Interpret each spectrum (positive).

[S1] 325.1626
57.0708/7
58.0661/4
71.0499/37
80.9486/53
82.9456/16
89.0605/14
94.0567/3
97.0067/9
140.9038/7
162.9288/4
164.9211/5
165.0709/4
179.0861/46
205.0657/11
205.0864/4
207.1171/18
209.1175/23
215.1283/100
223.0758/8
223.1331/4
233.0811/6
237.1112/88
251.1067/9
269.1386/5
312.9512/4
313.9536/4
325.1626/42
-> Likely Tributyrin (C4:0), CCCC(=O)OCC(COC(=O)CCC)OC(=O)CCC (C15H26O6, [M+Na]+). Likely class: Glycerolipids. (p = 0.84) The spectrum may be mixed. tR 84 s. CE 27.5.
Chance of each structure for C15H26O6 [M+Na]+: Tributyrin (C4:0), CCCC(=O)OCC(COC(=O)CCC)OC(=O)CCC, p=84% | 1,1-di(butanoyloxy)propyl butanoate, CCCC(=O)OC(CC)(OC(=O)CCC)OC(=O)CCC, p=4% | 2,3-bis(2-methylpropanoyloxy)propyl 2-methylpropanoate, CC(C)C(=O)OCC(COC(=O)C(C)C)OC(=O)C(C)C, p=3% | other, p=9%
Peaks: 57.0708: C4H9+ | 71.0499: C4H7O+ | 89.0605: C4H9O2+ | 165.0709: C13H9+ | 205.0864: C12H13O3+ | 209.1175: C12H17O3+ | 215.1283: C11H19O4+ | 237.1112: C11H18NaO4+ | 269.1386: C14H21O5+ | 325.1626: C15H26NaO6+ precursor

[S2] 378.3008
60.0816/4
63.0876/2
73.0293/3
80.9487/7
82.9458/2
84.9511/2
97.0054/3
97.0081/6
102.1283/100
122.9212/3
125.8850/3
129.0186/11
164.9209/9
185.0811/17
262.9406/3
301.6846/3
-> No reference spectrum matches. Candidate ion formulas, none certain: C23H40NO3+ (score 0.19, explains 24%). Fragments with one fitting formula: 129.0186 C5H5O4+, 102.1283 C6H16N+. The spectrum may be mixed. tR 90 s. CE 27.5.

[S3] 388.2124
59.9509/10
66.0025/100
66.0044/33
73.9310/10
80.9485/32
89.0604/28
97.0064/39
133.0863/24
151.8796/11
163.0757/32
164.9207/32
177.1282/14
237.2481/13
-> Best ion formula, uncertain: C22H30NO5+. This spectrum alone may not be enough to confirm it. Much of the strong signal is not assigned to this ion. tR 90 s. CE 27.5.

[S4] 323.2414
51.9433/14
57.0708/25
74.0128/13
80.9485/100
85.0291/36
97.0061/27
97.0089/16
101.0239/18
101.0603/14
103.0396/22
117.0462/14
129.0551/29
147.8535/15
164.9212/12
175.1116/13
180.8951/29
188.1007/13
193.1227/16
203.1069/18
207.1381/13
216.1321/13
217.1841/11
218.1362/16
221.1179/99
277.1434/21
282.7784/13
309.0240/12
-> Best ion formula, uncertain: C19H32NO3+. What was isolated is the M+1 isotope of that ion. The spectrum may be mixed. tR 87 s. CE 27.5.

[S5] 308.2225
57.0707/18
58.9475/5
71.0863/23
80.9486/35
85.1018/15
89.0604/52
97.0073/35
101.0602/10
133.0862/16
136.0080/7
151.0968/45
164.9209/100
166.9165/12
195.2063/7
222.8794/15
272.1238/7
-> Composition C18H30NO3+; not identified further. This ion alone may not settle the call. Much of the strong signal is not assigned to this ion. The spectrum may be mixed. tR 90 s. CE 27.5.

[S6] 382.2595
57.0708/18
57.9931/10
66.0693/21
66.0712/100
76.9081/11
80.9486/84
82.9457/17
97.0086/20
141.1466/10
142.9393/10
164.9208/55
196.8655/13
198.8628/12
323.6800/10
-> Best ion formula, uncertain: C21H36NO5+. This scan alone may not settle the call. Much of the strong signal is not assigned to this ion. tR 94 s. CE 27.5.

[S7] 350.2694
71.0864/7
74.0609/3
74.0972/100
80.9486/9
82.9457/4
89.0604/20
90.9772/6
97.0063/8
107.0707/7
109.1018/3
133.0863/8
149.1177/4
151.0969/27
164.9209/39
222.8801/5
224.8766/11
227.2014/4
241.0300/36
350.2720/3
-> Best ion formula, uncertain: C21H36NO3+. (p = 0.72) The spectrum may be mixed. tR 92 s. CE 27.5.
Peaks: 71.0864: C5H11+ | 74.0972: C4H12N+ | 107.0707: C4H11O3+ | 350.2720: C21H36NO3+ precursor

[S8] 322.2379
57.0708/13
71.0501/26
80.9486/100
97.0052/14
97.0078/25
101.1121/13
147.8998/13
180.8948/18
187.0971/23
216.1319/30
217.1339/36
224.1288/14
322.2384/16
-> Best ion formula, uncertain: C19H32NO3+. This scan alone may not settle the call. Much of the strong signal is not assigned to this ion. tR 89 s. CE 27.5.

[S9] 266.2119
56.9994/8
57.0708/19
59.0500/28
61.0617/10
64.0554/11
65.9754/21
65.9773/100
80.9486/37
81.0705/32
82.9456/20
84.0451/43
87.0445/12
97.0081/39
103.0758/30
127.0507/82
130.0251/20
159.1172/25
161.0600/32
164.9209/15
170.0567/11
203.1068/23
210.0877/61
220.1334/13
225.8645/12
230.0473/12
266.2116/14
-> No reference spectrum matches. No formula scored well. Fragments with one fitting formula: 103.0758 C5H11O2+, 87.0445 C4H7O2+, 84.0451 C4H6NO+, 81.0705 C6H9+. Often a marker: 84.0451 (glutamate or glutamine fragment); isomers are possible. The spectrum may be mixed. tR 90 s. CE 27.5.

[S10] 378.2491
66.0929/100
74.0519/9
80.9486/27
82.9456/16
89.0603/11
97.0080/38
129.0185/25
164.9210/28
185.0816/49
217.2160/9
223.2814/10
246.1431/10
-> Best ion formula, uncertain: C18H36NO7+. Much of the strong signal is not assigned to this ion. tR 83 s. CE 27.5.

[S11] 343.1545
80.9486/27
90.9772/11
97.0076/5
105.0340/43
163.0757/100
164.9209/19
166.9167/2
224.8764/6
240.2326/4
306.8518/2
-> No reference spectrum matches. Candidate ion formulas, none certain: C20H23O5+ (score 0.66, explains 38%). Under C20H23O5+: fragment formulas: 163.0757 C10H11O2+, 105.0340 C7H5O+. tR 92 s. CE 27.5.

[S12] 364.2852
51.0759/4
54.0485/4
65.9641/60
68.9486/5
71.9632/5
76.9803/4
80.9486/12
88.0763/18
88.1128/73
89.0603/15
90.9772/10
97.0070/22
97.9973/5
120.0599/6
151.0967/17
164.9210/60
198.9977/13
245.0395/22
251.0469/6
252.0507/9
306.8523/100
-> Composition C22H38NO3+; not identified further. Much of the strong signal is not assigned to this ion. The spectrum may be mixed. tR 93 s. CE 27.5.

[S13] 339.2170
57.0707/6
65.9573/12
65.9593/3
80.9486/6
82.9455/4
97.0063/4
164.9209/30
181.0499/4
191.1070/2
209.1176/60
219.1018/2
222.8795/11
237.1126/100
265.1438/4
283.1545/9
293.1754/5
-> Best ion formula, uncertain: C19H31O5+. (p = 0.51). tR 92 s. CE 27.5.
Peaks: 57.0707: C4H9+ | 209.1176: C12H17O3+ | 237.1126: C13H17O4+ | 265.1438: C15H21O4+ | 283.1545: C15H23O5+ | 293.1754: C17H25O4+

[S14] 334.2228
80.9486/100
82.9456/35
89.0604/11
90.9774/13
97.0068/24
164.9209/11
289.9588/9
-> Best ion formula, uncertain: C16H32NO6+. This ion alone may not settle the call. Much of the strong signal is not assigned to this ion. The spectrum may be mixed. tR 86 s. CE 27.5.

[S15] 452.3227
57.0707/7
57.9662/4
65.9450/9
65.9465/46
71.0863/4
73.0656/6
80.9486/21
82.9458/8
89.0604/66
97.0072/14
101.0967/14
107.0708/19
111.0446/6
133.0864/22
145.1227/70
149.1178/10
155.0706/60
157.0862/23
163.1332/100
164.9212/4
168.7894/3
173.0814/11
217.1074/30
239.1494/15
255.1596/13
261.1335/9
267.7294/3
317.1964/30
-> Likely Bis[2-(2-butoxyethoxy)ethyl] hexandioate, CCCCOCCOCCOC(=O)CCCCC(=O)OCCOCCOCCCC (C22H42O8, [M+NH4]+). (p = 0.70). tR 89 s. CE 27.5.
Chance of each structure for C22H42O8 [M+NH4]+: Bis[2-(2-butoxyethoxy)ethyl] hexandioate, CCCCOCCOCCOC(=O)CCCCC(=O)OCCOCCOCCCC, p=70% | other, p=30%
Peaks: 57.0707: C4H9+ | 73.0656: C4H9O+ | 89.0604: C4H9O2+ | 101.0967: C6H13O+ | 107.0708: C4H11O3+ | 111.0446: C6H7O2+ | 133.0864: C6H13O3+ | 145.1227: C8H17O2+ | 149.1178: C7H17O3+ | 155.0706: C8H11O3+ | 157.0862: C8H13O3+ | 163.1332: C8H19O3+ | 173.0814: C8H13O4+ | 217.1074: C10H17O5+ | 239.1494: C10H23O6+

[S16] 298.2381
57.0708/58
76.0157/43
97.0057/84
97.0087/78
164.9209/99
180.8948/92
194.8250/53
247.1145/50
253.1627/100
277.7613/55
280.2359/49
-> Best ion formula, uncertain: C17H32NO3+. Much of the strong signal is not assigned to this ion. tR 83 s. CE 27.5.

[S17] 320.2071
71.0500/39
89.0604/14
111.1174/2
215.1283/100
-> Likely Tributyrin (C4:0), CCCC(=O)OCC(COC(=O)CCC)OC(=O)CCC (C15H26O6, [M+NH4]+). (p = 0.80). tR 84 s. CE 27.5.
Chance of each structure for C15H26O6 [M+NH4]+: Tributyrin (C4:0), CCCC(=O)OCC(COC(=O)CCC)OC(=O)CCC, p=80% | 2,3-bis(2-methylpropanoyloxy)propyl 2-methylpropanoate, CC(C)C(=O)OCC(COC(=O)C(C)C)OC(=O)C(C)C, p=4% | other, p=16%
Peaks: 71.0500: C4H7O+ | 89.0604: C4H9O2+ | 215.1283: C11H19O4+

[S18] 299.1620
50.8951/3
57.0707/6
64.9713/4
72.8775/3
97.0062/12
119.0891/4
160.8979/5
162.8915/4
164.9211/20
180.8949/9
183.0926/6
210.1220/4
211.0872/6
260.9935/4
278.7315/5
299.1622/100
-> Best ion formula, uncertain: C17H24NaO3+. This ion alone may not settle the call. The spectrum may be mixed. tR 91 s. CE 27.5.

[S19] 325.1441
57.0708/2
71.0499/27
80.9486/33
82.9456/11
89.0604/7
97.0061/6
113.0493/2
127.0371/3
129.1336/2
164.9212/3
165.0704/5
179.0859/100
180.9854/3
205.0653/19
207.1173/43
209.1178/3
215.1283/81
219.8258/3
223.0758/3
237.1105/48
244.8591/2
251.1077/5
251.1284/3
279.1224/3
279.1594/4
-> C20H21O4+; most likely C20H20O4 as [M+H]+. No structure assigned. (p = 0.85) The spectrum may be mixed. tR 87 s. CE 27.5.
Peaks: 71.0499: C4H7O+ | 165.0704: C13H9+ | 179.0859: C14H11+ | 205.0653: C15H9O+ | 207.1173: C16H15+ | 251.1077: C17H15O2+

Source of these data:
MS platform: Thermo Q Exactive Orbitrap
Study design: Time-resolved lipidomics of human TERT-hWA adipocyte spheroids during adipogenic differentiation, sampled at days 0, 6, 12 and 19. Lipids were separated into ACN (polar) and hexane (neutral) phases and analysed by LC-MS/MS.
This injection: run type: blank; method: ACN phase; reversed phase C18; positive mode
Title: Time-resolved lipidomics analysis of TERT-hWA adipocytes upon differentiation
